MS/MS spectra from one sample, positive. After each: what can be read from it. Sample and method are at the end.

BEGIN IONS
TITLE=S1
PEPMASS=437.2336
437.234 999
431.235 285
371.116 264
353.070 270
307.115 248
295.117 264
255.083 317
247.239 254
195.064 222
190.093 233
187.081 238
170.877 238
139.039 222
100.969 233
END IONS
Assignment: Best ion formula, uncertain: C18H38NaO10+. This ion alone may not settle the call. Much of the strong signal is not assigned to this ion. Eluted at 3.1 min.

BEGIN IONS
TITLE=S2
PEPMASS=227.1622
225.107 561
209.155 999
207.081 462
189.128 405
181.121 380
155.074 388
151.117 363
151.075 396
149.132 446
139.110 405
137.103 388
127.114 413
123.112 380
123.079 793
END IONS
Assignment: Best ion formula, uncertain: C13H23O3+. This scan alone may not settle the call. Much of the strong signal is not assigned to this ion. Eluted at 3.4 min.

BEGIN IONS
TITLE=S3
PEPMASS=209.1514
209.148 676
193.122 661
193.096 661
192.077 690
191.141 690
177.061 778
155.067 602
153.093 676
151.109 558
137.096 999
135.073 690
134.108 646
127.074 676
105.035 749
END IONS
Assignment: Best ion formula, uncertain: C13H21O2+. This scan alone may not settle the call. Much of the strong signal is not assigned to this ion. Eluted at 3.5 min.

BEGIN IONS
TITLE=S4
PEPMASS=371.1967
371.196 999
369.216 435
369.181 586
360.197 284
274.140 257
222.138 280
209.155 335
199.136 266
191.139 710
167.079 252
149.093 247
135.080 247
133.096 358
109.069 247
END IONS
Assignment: Best ion formula, uncertain: C21H27N2O4+. Eluted at 3.5 min.

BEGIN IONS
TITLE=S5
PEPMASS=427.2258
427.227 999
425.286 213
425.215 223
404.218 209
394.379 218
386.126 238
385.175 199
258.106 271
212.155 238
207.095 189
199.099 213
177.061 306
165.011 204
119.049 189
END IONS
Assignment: Best ion formula, uncertain: C20H36NaO8+. This ion alone may not settle the call. Much of the strong signal is not assigned to this ion. Eluted at 4.6 min.

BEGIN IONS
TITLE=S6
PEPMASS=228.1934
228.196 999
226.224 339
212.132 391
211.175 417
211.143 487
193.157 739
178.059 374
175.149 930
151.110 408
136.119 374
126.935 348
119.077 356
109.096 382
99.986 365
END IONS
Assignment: Best ion formula, uncertain: C13H26NO2+. This scan alone may not settle the call. Much of the strong signal is not assigned to this ion. Eluted at 4.9 min.

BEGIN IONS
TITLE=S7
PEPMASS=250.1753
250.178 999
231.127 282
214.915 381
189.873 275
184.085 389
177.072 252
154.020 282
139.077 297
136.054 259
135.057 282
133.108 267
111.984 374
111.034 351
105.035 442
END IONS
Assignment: Best ion formula, uncertain: C13H25NNaO2+. This ion alone may not settle the call. Much of the strong signal is not assigned to this ion. Eluted at 4.9 min.

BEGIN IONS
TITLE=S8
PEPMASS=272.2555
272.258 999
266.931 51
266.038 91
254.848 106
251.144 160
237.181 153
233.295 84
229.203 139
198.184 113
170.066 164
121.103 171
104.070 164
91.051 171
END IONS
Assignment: Best ion formula, uncertain: C16H34NO2+. This scan alone may not settle the call. Eluted at 5.2 min.

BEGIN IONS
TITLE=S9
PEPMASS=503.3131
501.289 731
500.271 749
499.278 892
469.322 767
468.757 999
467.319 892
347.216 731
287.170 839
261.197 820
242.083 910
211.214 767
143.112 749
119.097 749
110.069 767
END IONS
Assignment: Best ion formula, uncertain: C26H48O7P+. This ion alone may not settle the call. Much of the strong signal is not assigned to this ion. Eluted at 6.1 min.

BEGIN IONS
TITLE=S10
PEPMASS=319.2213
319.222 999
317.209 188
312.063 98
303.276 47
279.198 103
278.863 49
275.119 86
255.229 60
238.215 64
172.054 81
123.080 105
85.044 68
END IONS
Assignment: Best ion formula, uncertain: C18H32NaO3+. This ion alone may not settle the call. Eluted at 6.8 min.

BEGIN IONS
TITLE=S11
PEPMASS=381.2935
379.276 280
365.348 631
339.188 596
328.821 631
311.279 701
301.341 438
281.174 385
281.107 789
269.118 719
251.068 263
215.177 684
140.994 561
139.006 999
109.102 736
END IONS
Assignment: Best ion formula, uncertain: C21H42NaO4+. This ion alone may not settle the call. Eluted at 8.2 min.

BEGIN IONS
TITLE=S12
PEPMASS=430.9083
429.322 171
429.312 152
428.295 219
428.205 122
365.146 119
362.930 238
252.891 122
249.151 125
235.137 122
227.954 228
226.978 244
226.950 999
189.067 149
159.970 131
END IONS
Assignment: Likely inorganic or metal-containing ion. This scan alone may not settle the call. Confidence 0.55. Eluted at 9.8 min.

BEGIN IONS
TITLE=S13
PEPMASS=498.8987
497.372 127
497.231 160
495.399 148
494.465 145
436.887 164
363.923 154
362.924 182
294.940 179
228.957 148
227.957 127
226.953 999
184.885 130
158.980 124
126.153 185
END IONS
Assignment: Likely inorganic or metal-containing ion. Confidence 0.65. Eluted at 10.0 min.

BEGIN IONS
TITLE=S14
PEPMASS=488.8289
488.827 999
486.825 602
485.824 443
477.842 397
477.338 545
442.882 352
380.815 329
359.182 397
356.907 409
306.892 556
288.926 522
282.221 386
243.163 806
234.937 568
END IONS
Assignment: Likely inorganic or metal-containing ion. Confidence 0.65. Eluted at 10.1 min.

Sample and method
Source: Homo sapiens
MS platform: maXis
Run details: material: skin swab; method: electrospray ionization (positive), C18 reverse phase, maXis Impact; clinical group: healthy; extract: ethanol-water (1:1)
Project: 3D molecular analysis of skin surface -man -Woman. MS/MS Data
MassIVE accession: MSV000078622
